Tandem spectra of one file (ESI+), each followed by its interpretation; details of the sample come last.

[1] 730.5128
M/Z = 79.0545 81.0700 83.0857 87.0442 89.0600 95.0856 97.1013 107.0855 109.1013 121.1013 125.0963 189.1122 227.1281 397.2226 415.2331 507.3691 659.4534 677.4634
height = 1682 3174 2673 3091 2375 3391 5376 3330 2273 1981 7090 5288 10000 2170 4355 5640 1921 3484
annotation = [C6H7+] [C6H9+] [C6H11+] [C4H7O2+] - [C7H11+] [C7H13+] [C8H11+] [C8H13+] - - [C9H17O4+] [C12H19O4+] [C21H33O7+] [C21H35O8+] [C30H51O6+] [C39H63O8+ (loss of H9NO3)] [C39H65O9+ (loss of 2 H2O + NH3)]
Interpretation: Ion formula probably C39H72NO11+. Eluted at 421 s.

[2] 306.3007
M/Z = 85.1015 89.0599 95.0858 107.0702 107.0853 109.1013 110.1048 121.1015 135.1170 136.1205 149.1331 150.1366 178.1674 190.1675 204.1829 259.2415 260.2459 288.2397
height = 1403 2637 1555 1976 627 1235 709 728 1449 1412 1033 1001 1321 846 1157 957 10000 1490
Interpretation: Ion formula C17H40NO3+; adduct and structure open. This ion alone may not settle the call. Eluted at 422 s.

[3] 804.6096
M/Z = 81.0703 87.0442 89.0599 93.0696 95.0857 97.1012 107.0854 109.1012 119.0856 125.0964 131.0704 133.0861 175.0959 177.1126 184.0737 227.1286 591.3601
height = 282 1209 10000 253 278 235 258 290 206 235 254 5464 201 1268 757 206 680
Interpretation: Small ions: 89.0599 C4H9O2+, 87.0442 C4H7O2+. Often a marker: 89.0599 (polyethylene glycol unit); isomers are possible. No confident formula. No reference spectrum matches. Eluted at 422 s.

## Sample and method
Species named by the depositors: Homo sapiens
Mass spectrometer: Q Exactive
Extract: ethanol
Material: surface swab
Setting: house
Data set: Homechem LCMS data
